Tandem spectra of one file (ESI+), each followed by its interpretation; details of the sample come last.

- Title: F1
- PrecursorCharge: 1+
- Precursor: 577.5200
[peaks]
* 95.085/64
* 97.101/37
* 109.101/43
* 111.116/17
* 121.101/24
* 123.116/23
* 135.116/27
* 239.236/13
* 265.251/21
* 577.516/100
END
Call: Small ions: 135.116 C10H15+, 123.116 C9H15+, 121.101 C9H13+, 111.116 C8H15+, 109.101 C8H13+, 97.101 C7H13+, 95.085 C7H11+. It comes off at 71.8 min.

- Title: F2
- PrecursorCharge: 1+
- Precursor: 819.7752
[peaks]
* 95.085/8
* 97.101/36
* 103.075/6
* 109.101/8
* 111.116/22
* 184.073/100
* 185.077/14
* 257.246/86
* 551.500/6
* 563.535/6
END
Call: Small ions: 111.116 C8H15+, 109.101 C8H13+, 103.075 C5H11O2+, 97.101 C7H13+, 95.085 C7H11+. It comes off at 71.2 min.

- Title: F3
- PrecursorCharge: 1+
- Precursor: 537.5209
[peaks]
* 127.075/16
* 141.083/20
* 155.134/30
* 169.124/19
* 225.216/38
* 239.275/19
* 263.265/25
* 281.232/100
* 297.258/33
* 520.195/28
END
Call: Small ions: 127.075 C7H11O2+. It comes off at 71.2 min.

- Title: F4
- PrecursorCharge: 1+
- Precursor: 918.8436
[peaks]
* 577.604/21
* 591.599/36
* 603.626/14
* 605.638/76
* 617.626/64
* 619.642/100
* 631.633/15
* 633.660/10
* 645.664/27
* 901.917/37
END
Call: Tentative composition C58H112NO6+. It comes off at 70.8 min.

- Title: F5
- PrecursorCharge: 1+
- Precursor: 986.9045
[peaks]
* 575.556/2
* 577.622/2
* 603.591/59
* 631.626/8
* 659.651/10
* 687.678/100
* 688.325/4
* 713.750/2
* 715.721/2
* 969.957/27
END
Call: Tentative composition C63H120NO6+. This scan alone may not settle the call. It comes off at 72.2 min.

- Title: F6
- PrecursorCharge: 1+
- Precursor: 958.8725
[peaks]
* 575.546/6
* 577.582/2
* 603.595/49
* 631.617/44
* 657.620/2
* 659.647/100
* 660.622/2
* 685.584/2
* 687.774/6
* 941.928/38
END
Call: Tentative composition C61H116NO6+. This scan alone may not settle the call. It comes off at 71.1 min.

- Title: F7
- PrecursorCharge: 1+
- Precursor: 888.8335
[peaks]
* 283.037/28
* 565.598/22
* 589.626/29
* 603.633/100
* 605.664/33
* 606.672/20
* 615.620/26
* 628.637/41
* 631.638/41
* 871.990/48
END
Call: Tentative composition C57H110NO5+. It comes off at 71.8 min.

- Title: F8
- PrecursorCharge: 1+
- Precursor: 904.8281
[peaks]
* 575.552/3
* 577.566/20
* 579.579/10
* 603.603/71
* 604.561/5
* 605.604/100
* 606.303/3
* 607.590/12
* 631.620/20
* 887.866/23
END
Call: Tentative composition C57H110NO6+. This scan alone may not settle the call. It comes off at 71.0 min.

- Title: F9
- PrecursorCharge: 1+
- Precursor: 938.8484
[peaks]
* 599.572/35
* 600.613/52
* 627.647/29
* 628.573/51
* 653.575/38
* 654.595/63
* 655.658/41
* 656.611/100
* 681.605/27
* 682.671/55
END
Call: Tentative composition C61H112NO5+. This ion alone may not settle the call. It comes off at 71.3 min.

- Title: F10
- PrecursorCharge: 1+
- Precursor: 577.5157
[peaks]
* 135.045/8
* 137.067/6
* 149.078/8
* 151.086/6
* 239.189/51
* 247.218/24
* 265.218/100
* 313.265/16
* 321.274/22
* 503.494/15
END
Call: Tentative composition C37H69O4+. This scan alone may not settle the call. It comes off at 70.8 min.

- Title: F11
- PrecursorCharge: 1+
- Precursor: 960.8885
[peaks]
* 549.519/4
* 577.592/100 C39H77O2+
* 603.676/2
* 605.616/26
* 633.636/16
* 659.685/22
* 661.672/95
* 687.691/79
* 715.823/3
* 943.949/36
END
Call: Tentative composition C61H118NO6+. It comes off at 72.4 min.

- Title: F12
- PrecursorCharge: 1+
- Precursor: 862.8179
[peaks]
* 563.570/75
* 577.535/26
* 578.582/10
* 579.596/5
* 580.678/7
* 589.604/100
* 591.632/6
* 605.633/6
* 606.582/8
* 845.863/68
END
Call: Tentative composition C55H108NO5+. This scan alone may not settle the call. Much of the strong signal is not assigned to this ion. It comes off at 70.8 min.

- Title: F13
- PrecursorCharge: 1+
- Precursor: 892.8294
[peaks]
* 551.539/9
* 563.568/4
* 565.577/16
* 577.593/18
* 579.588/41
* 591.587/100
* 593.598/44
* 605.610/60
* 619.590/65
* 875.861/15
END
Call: Tentative composition C56H110NO6+. This scan alone may not settle the call. It comes off at 71.0 min.

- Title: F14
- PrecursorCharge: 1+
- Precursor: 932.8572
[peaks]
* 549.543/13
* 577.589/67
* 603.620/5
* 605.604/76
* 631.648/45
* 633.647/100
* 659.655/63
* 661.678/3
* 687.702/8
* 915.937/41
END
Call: Ion formula C59H114NO6+; adduct and structure open. This scan alone may not settle the call. It comes off at 71.2 min.

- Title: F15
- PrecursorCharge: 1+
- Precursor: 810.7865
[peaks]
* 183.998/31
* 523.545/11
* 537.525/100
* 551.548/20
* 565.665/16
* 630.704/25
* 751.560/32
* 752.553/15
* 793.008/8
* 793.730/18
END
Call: Tentative composition C51H104NO5+. It comes off at 71.6 min.

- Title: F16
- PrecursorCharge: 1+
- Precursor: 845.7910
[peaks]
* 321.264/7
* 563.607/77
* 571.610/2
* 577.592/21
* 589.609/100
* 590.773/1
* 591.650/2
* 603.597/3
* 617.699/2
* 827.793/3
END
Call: Tentative composition C55H105O5+. This ion alone may not settle the call. It comes off at 70.9 min.

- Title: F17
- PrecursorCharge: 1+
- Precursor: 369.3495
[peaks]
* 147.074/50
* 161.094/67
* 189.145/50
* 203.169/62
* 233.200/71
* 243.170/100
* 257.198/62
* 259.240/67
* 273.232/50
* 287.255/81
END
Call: Ion formula C27H45+; adduct and structure open. This scan alone may not settle the call. Much of the strong signal is not assigned to this ion. It comes off at 72.0 min.

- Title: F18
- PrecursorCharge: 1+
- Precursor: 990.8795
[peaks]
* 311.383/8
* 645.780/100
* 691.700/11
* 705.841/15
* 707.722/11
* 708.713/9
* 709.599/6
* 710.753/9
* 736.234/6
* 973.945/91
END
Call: Tentative composition C65H116NO5+. This ion alone may not settle the call. It comes off at 71.4 min.

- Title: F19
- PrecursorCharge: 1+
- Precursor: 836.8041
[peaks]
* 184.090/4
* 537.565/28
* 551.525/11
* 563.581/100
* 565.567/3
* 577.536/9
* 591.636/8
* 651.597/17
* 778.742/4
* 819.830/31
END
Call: Tentative composition C53H106NO5+. It comes off at 71.0 min.

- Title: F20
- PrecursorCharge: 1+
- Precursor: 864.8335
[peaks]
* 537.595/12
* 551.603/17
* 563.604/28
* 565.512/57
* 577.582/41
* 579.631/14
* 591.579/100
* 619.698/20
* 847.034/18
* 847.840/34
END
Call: Tentative composition C55H110NO5+. It comes off at 72.2 min.

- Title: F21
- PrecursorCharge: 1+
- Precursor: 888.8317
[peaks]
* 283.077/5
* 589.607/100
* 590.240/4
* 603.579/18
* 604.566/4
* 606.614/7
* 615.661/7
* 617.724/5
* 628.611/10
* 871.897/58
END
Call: Ion formula C57H110NO5+; adduct and structure open. This scan alone may not settle the call. Much of the strong signal is not assigned to this ion. It comes off at 70.8 min.

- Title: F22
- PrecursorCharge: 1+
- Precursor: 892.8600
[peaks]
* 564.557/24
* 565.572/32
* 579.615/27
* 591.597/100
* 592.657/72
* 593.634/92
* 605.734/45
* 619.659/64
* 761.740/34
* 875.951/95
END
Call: Tentative composition C57H114NO5+. This scan alone may not settle the call. It comes off at 72.1 min.

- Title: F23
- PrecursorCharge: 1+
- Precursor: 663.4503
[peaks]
* 327.076/2
* 383.139/16 C22H24O4P+
* 439.201/62 C26H32O4P+
* 495.263/100 C30H40O4P+
* 551.326/18 C34H48O4P+
* 607.386/2
END
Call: Likely Tris(2,4-di-tert-butylphenyl)phosphate, CC(C)(C)c1ccc(OP(=O)(Oc2ccc(C(C)(C)C)cc2C(C)(C)C)Oc2ccc(C(C)(C)C)cc2C(C)(C)C)c(C(C)(C)C)c1 or a close isomer (C42H63O4P, [M+H]+). Likely class: Organic phosphoric acids and derivatives. It comes off at 71.4 min.
Possible structures for C42H63O4P [M+H]+ (probability): 0.43 Tris(2,4-di-tert-butylphenyl)phosphate, CC(C)(C)c1ccc(OP(=O)(Oc2ccc(C(C)(C)C)cc2C(C)(C)C)Oc2ccc(C(C)(C)C)cc2C(C)(C)C)c(C(C)(C)C)c1; 0.03 tris(3,5-ditert-butylphenyl) phosphate, CC(C)(C)c1cc(OP(=O)(Oc2cc(C(C)(C)C)cc(C(C)(C)C)c2)Oc2cc(C(C)(C)C)cc(C(C)(C)C)c2)cc(C(C)(C)C)c1; 0.54 something else

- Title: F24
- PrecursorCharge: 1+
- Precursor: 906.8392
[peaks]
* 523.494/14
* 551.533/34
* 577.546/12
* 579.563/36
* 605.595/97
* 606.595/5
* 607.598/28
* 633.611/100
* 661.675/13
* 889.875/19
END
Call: Tentative composition C57H112NO6+. This scan alone may not settle the call. It comes off at 71.5 min.

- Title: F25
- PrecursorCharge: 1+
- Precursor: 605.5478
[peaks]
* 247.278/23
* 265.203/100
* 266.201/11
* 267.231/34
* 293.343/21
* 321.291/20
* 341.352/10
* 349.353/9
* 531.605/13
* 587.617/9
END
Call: Tentative composition C39H73O4+. It comes off at 72.1 min.

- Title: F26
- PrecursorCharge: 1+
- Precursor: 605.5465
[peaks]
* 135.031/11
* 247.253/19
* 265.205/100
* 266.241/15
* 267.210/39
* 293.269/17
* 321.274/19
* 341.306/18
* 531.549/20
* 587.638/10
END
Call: Ion formula C39H73O4+; adduct and structure open. This scan alone may not settle the call. It comes off at 71.1 min.

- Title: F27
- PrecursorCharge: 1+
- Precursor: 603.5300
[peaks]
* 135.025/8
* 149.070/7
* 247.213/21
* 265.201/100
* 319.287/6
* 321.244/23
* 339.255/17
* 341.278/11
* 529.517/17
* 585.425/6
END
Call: Ion formula C39H71O4+; adduct and structure open. This scan alone may not settle the call. It comes off at 72.3 min.

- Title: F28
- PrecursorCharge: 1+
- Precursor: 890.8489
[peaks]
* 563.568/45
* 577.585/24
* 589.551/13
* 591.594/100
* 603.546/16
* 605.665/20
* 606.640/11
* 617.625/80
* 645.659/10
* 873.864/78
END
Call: Tentative composition C57H112NO5+. It comes off at 72.0 min.

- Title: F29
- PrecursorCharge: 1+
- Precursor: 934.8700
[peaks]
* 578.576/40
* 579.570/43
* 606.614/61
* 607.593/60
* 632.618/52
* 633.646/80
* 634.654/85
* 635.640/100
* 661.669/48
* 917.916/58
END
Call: Ion formula C59H116NO6+; adduct and structure open. This scan alone may not settle the call. It comes off at 71.3 min.

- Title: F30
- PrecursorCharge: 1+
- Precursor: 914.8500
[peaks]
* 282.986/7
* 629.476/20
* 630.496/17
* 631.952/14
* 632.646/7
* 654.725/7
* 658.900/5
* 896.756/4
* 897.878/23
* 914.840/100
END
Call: Tentative composition C59H112NO5+. This ion alone may not settle the call. It comes off at 72.0 min.

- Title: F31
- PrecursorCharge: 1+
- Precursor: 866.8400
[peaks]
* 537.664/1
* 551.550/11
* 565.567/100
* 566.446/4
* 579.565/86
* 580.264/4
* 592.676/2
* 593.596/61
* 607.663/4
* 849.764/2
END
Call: Tentative composition C55H110NO5+. The selected precursor is its M+2 isotope peak. It comes off at 72.4 min.

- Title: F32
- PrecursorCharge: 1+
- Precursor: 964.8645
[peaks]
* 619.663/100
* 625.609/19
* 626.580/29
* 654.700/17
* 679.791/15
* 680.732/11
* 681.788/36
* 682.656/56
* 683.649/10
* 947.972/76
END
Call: Tentative composition C63H114NO5+. This ion alone may not settle the call. It comes off at 71.4 min.

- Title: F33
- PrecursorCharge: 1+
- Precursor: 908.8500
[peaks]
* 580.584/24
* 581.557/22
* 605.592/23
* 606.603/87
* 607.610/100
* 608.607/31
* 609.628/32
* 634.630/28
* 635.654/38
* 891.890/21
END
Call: Tentative composition C57H112NO6+. The selected precursor is its M+2 isotope peak. It comes off at 71.7 min.

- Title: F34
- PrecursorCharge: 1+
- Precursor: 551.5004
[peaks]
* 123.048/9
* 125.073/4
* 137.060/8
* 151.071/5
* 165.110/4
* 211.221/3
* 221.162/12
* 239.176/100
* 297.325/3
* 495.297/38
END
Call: Ion formula C35H67O4+; adduct and structure open. This scan alone may not settle the call. It comes off at 71.2 min.

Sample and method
Sample origin: Homo sapiens
Mass spectrometer: LTQ Orbitrap Velos
Study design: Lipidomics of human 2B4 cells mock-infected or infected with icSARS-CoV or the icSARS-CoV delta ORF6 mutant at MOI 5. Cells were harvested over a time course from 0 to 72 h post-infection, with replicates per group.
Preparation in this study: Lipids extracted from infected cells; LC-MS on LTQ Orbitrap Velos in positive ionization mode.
Material: cells
Strain: 2B4
Dose: MOI 5
Method: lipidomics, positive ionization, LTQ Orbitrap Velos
Treatment: icSARS-CoV infection
Time: 72 h post-infection
Data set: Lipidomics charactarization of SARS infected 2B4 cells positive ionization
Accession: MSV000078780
